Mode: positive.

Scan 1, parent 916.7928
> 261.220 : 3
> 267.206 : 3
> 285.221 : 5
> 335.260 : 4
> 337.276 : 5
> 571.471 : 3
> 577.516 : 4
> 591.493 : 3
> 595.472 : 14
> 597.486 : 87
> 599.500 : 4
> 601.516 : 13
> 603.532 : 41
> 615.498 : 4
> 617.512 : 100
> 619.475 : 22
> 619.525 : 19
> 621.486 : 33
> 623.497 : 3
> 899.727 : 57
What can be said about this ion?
Likely formula C57H102O7 ([M+NH4]+, ion C57H106NO7+). tR 9.6 min.

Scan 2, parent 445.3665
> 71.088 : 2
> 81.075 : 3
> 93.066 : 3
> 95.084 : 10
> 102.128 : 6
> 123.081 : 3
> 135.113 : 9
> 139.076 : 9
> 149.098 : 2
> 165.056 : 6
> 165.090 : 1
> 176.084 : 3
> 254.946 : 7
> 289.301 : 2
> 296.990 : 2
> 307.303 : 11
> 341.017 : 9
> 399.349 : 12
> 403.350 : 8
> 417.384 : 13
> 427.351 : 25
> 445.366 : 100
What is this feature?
Best ion formula, uncertain: C29H49O3+. This scan alone may not settle the call. tR 9.6 min.

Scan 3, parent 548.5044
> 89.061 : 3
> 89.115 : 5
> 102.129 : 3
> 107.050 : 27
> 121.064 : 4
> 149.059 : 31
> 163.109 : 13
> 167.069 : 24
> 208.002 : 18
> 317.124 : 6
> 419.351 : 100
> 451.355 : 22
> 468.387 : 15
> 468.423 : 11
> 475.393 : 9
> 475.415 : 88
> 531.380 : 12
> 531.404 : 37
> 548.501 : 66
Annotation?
Likely Irganox 1076, CCCCCCCCCCCCCCCCCCOC(=O)CCc1cc(C(C)(C)C)c(O)c(C(C)(C)C)c1 or a close isomer (C35H62O3, [M+NH4]+). Estimated probability 0.78. tR 9.6 min.
Candidates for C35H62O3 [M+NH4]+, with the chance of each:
- Irganox 1076, CCCCCCCCCCCCCCCCCCOC(=O)CCc1cc(C(C)(C)C)c(O)c(C(C)(C)C)c1 (0.26)
- octadecyl 3-(2,3-ditert-butyl-4-hydroxyphenyl)propanoate, CCCCCCCCCCCCCCCCCCOC(=O)CCc1ccc(O)c(C(C)(C)C)c1C(C)(C)C (0.06)
- CC(C)CCCCCCCCCCCCCCCOC(=O)CCc1cc(C(C)(C)C)c(O)c(C(C)(C)C)c1 (0.05)
- octadecyl 3-(2,6-ditert-butyl-4-hydroxyphenyl)propanoate, CCCCCCCCCCCCCCCCCCOC(=O)CCc1c(C(C)(C)C)cc(O)cc1C(C)(C)C (0.05)
- octadecyl 3-(2,5-ditert-butyl-4-hydroxyphenyl)propanoate, CCCCCCCCCCCCCCCCCCOC(=O)CCc1cc(C(C)(C)C)c(O)cc1C(C)(C)C (0.04)
- something else (0.54)
Peak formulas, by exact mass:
- 548.501: C35H66NO3+ precursor
- 475.415: C31H55O3+ loss of C4H11N
- 468.423: C32H54NO+ loss of C3H12O2
- 419.351: C27H47O3+
- 149.059: C9H9O2+
- 107.050: C7H7O+

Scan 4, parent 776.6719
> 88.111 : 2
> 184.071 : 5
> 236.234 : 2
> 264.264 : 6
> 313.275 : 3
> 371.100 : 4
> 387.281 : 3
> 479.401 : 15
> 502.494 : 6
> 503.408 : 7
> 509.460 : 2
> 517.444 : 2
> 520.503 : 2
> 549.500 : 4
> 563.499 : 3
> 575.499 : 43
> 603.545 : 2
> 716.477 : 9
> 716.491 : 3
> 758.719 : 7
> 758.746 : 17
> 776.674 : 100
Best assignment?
Ion formula C48H90NO6+; adduct and structure open. This scan alone may not settle the call. tR 9.7 min.

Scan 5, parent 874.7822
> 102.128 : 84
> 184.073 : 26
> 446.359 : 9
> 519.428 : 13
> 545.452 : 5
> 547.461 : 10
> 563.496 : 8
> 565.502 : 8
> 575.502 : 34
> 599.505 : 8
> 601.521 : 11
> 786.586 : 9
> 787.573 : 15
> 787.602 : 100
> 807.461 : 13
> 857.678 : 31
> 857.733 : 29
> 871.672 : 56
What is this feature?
Ion formula C55H104NO6+; adduct and structure open. This scan alone may not settle the call. tR 9.7 min.

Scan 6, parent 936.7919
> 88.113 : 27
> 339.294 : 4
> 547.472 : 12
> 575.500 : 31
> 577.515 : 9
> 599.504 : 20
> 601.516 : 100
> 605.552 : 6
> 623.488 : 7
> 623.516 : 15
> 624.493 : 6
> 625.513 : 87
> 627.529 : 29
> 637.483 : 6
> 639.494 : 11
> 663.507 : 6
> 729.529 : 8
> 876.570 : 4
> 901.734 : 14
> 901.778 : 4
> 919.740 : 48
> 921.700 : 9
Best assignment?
Best ion formula, uncertain: C60H106NO6+. This scan alone may not settle the call. tR 9.7 min.

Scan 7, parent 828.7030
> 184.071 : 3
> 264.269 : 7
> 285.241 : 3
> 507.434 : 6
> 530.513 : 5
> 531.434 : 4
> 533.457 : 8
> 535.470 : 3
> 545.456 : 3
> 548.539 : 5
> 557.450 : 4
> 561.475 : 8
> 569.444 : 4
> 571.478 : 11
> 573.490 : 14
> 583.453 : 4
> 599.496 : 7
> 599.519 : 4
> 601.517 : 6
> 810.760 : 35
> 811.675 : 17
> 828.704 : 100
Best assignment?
Best ion formula, uncertain: C52H94NO6+. This scan alone may not settle the call. Estimated probability 0.87. tR 9.7 min.
Peak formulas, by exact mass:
- 828.704: C52H94NO6+ precursor
- 811.675: C52H91O6+ loss of NH3
- 601.517: C39H69O4+
- 573.490: C37H65O4+
- 569.444: C36H59NO4+•
- 561.475: C35H63NO4+•
- 548.539: C36H70NO2+
- 545.456: C35H61O4+
- 535.470: C34H63O4+
- 533.457: C34H61O4+
- 530.513: C32H68NO4+
- 285.241: C17H33O3+
- 264.269: C18H34N+

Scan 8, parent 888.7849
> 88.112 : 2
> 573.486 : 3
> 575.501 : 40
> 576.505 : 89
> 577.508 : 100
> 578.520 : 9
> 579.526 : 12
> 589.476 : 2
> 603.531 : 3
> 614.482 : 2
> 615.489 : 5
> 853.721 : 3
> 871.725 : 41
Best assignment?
Best ion formula, uncertain: C56H104NO6+. What was isolated is the M+2 isotope of that ion. tR 9.8 min.

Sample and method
Species: Homo sapiens
Run details: material: plasma; clinical group: metabolic syndrome; time: visit 3
Dataset: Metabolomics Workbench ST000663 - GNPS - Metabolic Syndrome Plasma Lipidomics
